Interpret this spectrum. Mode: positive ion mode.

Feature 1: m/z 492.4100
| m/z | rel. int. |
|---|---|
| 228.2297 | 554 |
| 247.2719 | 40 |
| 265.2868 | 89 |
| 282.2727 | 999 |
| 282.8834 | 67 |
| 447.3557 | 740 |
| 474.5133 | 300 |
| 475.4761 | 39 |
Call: Ion formula probably C30H54NO4+. Another ion of the same compound would help confirm this. Much of the strong signal is not assigned to this ion. RT 60.4 min.

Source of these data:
Species: Mus musculus
MS platform: LTQ Orbitrap Velos
Preparation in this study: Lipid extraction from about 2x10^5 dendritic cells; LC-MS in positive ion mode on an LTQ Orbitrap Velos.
Time: 0 h
Method: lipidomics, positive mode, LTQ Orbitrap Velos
Treatment: untreated
Material: dendritic cells
Dataset: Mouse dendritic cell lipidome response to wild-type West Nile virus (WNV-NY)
